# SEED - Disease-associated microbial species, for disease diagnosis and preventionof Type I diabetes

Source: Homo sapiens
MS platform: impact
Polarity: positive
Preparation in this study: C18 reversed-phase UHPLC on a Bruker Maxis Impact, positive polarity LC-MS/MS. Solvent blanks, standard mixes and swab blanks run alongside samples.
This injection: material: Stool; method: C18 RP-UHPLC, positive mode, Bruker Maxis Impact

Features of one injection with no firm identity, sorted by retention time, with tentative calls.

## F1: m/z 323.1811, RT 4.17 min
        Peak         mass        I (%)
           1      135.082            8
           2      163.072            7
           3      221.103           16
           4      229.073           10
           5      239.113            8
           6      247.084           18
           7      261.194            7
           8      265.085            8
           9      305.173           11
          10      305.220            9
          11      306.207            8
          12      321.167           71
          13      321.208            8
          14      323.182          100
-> Ranked ion formulas (unconfirmed): C13H27N2O7+, score 0.29.

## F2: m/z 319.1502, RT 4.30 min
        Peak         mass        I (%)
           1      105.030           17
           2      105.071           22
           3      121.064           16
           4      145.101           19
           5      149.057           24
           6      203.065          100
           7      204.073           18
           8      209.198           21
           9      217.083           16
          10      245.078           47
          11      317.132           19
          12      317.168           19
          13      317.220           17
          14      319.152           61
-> Unknown.

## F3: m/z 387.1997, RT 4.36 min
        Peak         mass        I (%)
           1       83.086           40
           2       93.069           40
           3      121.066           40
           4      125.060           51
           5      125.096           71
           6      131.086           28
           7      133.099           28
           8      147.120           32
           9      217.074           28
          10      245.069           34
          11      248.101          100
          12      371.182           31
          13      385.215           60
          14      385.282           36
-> Small ions: 83.086 C6H11+.

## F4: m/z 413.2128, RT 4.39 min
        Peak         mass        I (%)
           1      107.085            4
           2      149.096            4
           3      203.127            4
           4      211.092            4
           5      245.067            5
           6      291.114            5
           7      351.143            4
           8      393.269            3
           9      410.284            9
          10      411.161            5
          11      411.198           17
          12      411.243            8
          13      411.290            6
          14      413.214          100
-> Ion formula probably C19H34NaO8+. Another ion of the same compound would help confirm this.

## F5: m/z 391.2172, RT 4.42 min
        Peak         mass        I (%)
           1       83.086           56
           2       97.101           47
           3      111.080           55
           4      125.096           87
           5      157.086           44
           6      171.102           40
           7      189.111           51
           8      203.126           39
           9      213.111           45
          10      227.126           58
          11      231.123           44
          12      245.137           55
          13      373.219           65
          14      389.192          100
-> Small ions: 97.101 C7H13+, 83.086 C6H11+.

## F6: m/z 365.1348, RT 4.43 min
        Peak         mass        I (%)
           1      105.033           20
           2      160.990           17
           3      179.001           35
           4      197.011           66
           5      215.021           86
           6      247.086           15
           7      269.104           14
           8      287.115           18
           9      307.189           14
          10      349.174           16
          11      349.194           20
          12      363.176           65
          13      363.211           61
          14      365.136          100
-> Ion formula probably C20H22NaO5+. Another ion of the same compound would help confirm this. Much of the strong signal is not assigned to this ion.

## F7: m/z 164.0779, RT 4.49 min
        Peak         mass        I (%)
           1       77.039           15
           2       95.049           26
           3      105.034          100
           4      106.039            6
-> Ion formula C10H11O2+; adduct and structure open. The selected precursor is its M+1 isotope peak. Confidence 0.91.

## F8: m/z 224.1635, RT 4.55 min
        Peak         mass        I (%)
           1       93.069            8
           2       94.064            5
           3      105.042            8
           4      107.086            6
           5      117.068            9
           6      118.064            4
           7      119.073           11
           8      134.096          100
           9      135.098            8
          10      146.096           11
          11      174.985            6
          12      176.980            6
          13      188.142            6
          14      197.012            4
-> Likely formula C13H21NO2 ([M+H]+, ion C13H22NO2+). Confidence 0.89.
Assigned peaks: 188.142: C13H18N+; 146.096: C10H12N+; 134.096: C9H12N+; 118.064: C8H8N+; 117.068: C9H9+; 107.086: C8H11+; 94.064: C6H8N+; 93.069: C7H9+

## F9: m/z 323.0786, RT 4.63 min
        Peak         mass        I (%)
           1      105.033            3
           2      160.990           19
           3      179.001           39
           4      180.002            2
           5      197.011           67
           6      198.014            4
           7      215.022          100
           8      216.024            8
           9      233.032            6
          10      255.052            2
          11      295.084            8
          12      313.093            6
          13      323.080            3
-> Reads as metal adduct ion. Confidence 0.58.

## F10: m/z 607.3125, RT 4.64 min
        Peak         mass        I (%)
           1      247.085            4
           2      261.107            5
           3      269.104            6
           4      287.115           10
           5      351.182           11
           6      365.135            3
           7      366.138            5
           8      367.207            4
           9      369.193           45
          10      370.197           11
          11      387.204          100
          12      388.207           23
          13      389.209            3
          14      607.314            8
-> Tentatively Cholic acid glucuronide, CC(CCC(=O)O)C1CCC2C3C(O)CC4CC(OC5OC(C(=O)O)C(O)C(O)C5O)CCC4(C)C3CC(O)C12C or a related isomer (C30H48O11, [M+Na]+). This scan alone may not settle the call. Confidence 0.62.
Assigned peaks: 607.314: C30H48NaO11+ (precursor); 369.193: C19H29O7+; 367.207: C18H32NaO6+; 287.115: C13H19O7+; 269.104: C13H17O6+; 261.107: C13H18NaO4+

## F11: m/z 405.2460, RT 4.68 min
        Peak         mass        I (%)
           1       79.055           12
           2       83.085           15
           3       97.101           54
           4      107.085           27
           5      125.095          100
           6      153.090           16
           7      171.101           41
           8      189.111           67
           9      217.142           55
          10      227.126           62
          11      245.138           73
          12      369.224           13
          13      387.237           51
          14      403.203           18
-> Ion formula probably C20H37O8+.
Assigned peaks: 387.237: C20H35O7+; 369.224: C20H33O6+; 245.138: C12H21O5+; 227.126: C12H19O4+; 217.142: C11H21O4+; 189.111: C9H17O4+; 171.101: C9H15O3+; 153.090: C9H13O2+; 125.095: C8H13O+; 107.085: C8H11+; 97.101: C7H13+; 83.085: C6H11+; 79.055: C6H7+

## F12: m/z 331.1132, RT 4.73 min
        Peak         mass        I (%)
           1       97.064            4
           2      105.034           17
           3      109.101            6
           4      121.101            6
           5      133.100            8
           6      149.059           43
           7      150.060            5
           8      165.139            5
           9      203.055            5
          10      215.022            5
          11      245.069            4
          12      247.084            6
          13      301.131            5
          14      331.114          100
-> Likely formula C16H20O6 ([M+Na]+, ion C16H20NaO6+). This scan alone may not settle the call. Confidence 0.76.
Ranked candidates for C16H20O6 [M+Na]+: 2-[2-(2-prop-2-enoyloxyethoxy)ethoxy]ethyl benzoate, C=CC(=O)OCCOCCOCCOC(=O)c1ccccc1 (0.07); CCOC(=O)CC1(C2(c3ccccc3)OCCO2)OCCO1 (0.06); other (0.87)
Assigned peaks: 331.114: C16H20NaO6+ (precursor); 121.101: C9H13+; 109.101: C8H13+; 105.034: C7H5O+

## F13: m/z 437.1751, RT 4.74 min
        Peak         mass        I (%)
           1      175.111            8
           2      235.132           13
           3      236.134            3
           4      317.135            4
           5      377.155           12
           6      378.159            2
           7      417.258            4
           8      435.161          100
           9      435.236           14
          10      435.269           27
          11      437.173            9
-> Ion formula probably C20H30NaO9+.

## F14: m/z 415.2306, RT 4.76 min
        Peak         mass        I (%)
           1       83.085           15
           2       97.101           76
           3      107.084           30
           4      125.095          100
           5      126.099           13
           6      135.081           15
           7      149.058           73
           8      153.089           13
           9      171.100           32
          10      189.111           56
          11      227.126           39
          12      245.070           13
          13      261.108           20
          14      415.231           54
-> Ion formula C21H35O8+; adduct and structure open. This scan alone may not settle the call. Confidence 0.92.
Assigned peaks: 415.231: C21H35O8+ (precursor); 227.126: C12H19O4+; 189.111: C9H17O4+; 171.100: C9H15O3+; 149.058: C9H9O2+; 135.081: C9H11O+; 125.095: C8H13O+; 107.084: C8H11+; 97.101: C7H13+; 83.085: C6H11+

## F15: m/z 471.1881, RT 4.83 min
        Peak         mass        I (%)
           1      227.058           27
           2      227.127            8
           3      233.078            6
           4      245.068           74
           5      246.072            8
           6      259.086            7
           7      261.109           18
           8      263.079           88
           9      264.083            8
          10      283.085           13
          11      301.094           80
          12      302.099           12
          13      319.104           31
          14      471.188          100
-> Ranked ion formulas (unconfirmed): C23H27N4O7+, score 0.23; C21H32N2O8P+, score 0.13.

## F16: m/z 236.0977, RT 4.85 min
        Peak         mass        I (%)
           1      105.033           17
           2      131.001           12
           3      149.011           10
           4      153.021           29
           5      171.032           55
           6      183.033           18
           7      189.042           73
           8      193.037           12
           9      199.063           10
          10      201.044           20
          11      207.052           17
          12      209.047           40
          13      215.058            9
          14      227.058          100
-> Probably not a sample metabolite as such: calcium adduct ion, CaC11H18NO2+. Confidence 0.69.

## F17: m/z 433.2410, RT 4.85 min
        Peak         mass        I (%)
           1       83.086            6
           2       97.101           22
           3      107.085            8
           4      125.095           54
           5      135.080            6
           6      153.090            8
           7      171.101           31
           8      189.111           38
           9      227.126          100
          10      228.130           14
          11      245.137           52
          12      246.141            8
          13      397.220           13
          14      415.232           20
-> Ion formula probably C21H37O9+.
Assigned peaks: 415.232: C21H35O8+; 397.220: C21H33O7+; 245.137: C12H21O5+; 227.126: C12H19O4+; 189.111: C9H17O4+; 171.101: C9H15O3+; 153.090: C9H13O2+; 135.080: C9H11O+; 125.095: C8H13O+; 107.085: C8H11+; 97.101: C7H13+; 83.086: C6H11+

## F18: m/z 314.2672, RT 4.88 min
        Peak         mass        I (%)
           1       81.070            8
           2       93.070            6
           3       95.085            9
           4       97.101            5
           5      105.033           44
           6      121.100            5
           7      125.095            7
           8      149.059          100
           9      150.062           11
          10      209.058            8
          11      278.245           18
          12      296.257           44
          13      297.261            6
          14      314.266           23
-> Ion formula C18H36NO3+; adduct and structure open.

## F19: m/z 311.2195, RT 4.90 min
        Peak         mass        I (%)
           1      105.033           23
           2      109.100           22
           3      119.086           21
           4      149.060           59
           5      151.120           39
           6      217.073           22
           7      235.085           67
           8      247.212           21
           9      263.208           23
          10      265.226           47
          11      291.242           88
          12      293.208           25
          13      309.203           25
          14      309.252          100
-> Ion formula probably C18H31O4+. Much of the strong signal is not assigned to this ion.

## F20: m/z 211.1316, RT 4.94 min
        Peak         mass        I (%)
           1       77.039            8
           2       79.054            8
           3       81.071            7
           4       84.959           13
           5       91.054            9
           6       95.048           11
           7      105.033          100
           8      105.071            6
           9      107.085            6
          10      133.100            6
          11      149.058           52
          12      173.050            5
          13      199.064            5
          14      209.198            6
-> Likely formula C12H18O3 ([M+H]+, ion C12H19O3+). Confidence 0.81.
Assigned peaks: 149.058: C9H9O2+; 133.100: C10H13+; 107.085: C8H11+; 105.071: C8H9+; 105.033: C7H5O+; 95.048: C6H7O+; 91.054: C7H7+; 81.071: C6H9+; 79.054: C6H7+; 77.039: C6H5+

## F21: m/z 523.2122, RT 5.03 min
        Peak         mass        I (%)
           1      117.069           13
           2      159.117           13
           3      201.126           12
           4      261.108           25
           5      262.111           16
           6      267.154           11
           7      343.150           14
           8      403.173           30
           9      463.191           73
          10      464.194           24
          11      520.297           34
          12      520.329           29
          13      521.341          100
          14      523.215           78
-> Likely formula C24H36O11 ([M+Na]+, ion C24H36NaO11+).

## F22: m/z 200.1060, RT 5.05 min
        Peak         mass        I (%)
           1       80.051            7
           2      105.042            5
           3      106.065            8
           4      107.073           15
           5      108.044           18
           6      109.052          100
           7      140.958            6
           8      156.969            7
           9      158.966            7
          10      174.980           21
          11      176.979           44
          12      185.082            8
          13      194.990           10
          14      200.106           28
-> Likely formula C13H13NO ([M+H]+, ion C13H14NO+). Class: Benzene and substituted derivatives. Confidence 0.85.
Assigned peaks: 200.106: C13H14NO+ (precursor); 108.044: C6H6NO+; 106.065: C7H8N+; 80.051: C5H6N+

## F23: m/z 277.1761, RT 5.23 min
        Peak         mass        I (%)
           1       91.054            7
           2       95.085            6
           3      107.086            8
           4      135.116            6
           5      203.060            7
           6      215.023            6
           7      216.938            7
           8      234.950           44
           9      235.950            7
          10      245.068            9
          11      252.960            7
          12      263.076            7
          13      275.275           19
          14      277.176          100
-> Ion formula probably C15H26NaO3+. This scan alone may not settle the call.

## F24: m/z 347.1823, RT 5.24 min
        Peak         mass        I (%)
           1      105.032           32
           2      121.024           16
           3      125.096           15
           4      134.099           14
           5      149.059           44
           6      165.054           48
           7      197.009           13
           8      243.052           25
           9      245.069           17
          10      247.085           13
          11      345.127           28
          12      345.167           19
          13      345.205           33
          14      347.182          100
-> Ion formula probably C20H27O5+. This scan alone may not settle the call.

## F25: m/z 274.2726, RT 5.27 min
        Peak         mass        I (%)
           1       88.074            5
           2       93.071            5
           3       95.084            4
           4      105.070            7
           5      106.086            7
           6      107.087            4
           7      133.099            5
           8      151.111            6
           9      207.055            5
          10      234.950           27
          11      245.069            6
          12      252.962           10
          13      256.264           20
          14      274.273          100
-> Ion formula probably C16H36NO2+. This scan alone may not settle the call.

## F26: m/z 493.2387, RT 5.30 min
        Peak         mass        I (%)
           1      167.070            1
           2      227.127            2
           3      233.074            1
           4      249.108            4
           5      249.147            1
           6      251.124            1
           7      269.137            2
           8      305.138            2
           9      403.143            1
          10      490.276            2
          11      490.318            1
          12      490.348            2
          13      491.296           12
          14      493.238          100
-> Ion formula probably C24H38NaO9+. This scan alone may not settle the call.

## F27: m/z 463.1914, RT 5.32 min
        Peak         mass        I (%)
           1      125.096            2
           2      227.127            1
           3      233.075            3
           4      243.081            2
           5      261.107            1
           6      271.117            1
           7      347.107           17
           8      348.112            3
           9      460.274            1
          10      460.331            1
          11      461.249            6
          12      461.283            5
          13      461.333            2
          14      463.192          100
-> Ion formula probably C22H32NaO9+. This scan alone may not settle the call.

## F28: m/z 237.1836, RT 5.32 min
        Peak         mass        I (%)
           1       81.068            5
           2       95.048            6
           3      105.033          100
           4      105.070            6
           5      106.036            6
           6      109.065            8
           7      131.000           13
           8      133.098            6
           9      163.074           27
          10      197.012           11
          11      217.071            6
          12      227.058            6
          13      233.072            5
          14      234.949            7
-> Ranked ion formulas (unconfirmed): C15H25O2+, score 0.23.

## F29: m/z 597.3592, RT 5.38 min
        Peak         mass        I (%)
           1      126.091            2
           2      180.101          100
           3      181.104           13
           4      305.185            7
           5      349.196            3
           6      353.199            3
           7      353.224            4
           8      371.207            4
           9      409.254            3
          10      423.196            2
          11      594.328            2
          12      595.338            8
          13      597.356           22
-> [M+H]+ of C33H48N4O6; best candidate, uncertain: Stercobilinogen, CCC1C(=O)NC(Cc2[nH]c(Cc3[nH]c(CC4NC(=O)C(C)C4CC)c(C)c3CCC(=O)O)c(CCC(=O)O)c2C)C1C. Confidence 0.69.
Ranked candidates for C33H48N4O6 [M+H]+: Stercobilinogen, CCC1C(=O)NC(Cc2[nH]c(Cc3[nH]c(CC4NC(=O)C(C)C4CC)c(C)c3CCC(=O)O)c(CCC(=O)O)c2C)C1C (0.69); other (0.31)
